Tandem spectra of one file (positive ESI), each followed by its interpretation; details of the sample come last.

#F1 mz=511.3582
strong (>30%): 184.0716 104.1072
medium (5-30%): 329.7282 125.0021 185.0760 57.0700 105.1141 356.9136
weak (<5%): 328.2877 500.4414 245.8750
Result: By mass alone: 104.1072 C5H14NO+, 57.0700 C4H9+. Commonly read as 104.1072 (choline), though other structures fit. RT = 2.0 min

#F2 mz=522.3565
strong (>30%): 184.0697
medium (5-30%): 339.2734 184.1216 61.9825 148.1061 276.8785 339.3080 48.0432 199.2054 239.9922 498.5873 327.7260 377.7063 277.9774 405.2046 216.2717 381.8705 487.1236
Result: Best ion formula, uncertain: C26H53NO7P+. RT = 2.0 min

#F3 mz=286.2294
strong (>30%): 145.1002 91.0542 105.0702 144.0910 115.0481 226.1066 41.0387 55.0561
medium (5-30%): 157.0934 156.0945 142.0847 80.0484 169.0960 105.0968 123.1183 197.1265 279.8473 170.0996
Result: By mass alone: 105.0702 C8H9+, 91.0542 C7H7+, 41.0387 C3H5+. Commonly read as 91.0542 (benzyl or tropylium), though other structures fit. RT = 2.5 min

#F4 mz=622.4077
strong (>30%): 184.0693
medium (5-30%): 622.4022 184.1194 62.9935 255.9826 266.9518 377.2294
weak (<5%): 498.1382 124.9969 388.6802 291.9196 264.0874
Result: Best ion formula, uncertain: C31H61NO9P+. This scan alone may not settle the call. RT = 2.5 min

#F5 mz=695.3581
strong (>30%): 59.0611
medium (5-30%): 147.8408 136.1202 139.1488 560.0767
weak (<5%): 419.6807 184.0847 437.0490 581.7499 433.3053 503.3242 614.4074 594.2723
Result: Best ion formula, uncertain: C35H57N2O8P2+. Another ion of the same compound would help confirm this. RT = 2.6 min.
Assigned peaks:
594.2723 C30H46NO7P2+
59.0611 C2H7N2+

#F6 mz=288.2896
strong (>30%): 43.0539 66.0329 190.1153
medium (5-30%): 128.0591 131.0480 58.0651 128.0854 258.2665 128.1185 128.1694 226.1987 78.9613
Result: Best ion formula, uncertain: C17H38NO2+. This scan alone may not settle the call. RT = 2.7 min

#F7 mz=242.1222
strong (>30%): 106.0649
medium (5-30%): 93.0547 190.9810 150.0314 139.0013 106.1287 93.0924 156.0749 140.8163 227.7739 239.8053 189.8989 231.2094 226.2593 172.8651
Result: By mass alone: 106.0649 C7H8N+, 93.0547 C3H9O3+. RT = 2.8 min

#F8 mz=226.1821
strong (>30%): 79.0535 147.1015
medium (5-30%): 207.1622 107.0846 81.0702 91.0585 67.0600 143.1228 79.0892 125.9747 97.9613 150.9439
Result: By mass alone: 81.0702 C6H9+. RT = 2.9 min

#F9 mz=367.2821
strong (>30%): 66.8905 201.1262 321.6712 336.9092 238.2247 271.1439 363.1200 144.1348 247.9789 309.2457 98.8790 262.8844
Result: Ion formula C20H40NaO4+; adduct and structure open. Another ion of the same compound would help confirm this. Much of the strong signal is not assigned to this ion. RT = 3.0 min

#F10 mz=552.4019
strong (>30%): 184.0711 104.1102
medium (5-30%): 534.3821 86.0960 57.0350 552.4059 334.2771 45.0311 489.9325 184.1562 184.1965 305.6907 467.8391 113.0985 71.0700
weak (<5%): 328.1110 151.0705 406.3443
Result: Ion formula C28H59NO7P+; adduct and structure open. RT = 3.1 min

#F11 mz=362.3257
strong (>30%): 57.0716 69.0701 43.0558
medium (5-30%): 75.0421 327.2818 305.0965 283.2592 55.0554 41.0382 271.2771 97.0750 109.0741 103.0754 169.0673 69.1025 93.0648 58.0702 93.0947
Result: Best ion formula, uncertain: C20H44NO4+. Another ion of the same compound would help confirm this. Much of the strong signal is not assigned to this ion. RT = 3.1 min

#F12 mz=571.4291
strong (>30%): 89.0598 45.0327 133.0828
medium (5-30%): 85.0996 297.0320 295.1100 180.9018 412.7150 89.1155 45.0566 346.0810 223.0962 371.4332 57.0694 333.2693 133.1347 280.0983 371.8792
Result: By mass alone: 89.0598 C4H9O2+, 57.0694 C4H9+. Commonly read as 89.0598 (polyethylene glycol unit), though other structures fit. RT = 3.4 min

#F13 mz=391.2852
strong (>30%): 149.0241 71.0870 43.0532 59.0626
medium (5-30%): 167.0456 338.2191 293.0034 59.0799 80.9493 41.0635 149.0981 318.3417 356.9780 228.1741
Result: C24H39O4+; most likely C24H38O4 as [M+H]+. No structure assigned. RT = 3.4 min

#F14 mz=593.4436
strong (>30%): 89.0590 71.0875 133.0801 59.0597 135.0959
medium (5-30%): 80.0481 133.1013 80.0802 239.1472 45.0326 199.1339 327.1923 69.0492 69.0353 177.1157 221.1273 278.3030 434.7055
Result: By mass alone: 133.1013 C10H13+, 89.0590 C4H9O2+, 59.0597 C2H7N2+. Commonly read as 89.0590 (polyethylene glycol unit), though other structures fit. RT = 3.4 min

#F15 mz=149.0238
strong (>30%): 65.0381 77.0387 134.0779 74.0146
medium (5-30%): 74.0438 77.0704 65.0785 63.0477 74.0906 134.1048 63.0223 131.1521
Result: Best ion formula, uncertain: C8H5O3+. This scan alone may not settle the call. RT = 3.4 min.
Assigned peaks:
77.0387 C6H5+
65.0381 C5H5+
63.0223 C5H3+

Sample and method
Species: Rattus norvegicus
Group: pooled sample per diet group
Material: plasma
Treatment: resistant starch (high-amylose starch)
Method: lipidomics CSH MS/MS positive
Title: Metabolomics Workbench ST000343 - GNPS - Modification of metabolites by gut microbiota in response to diet
Keywords: Metabolomics Workbench, ST000343, Case-Control (3 groups)
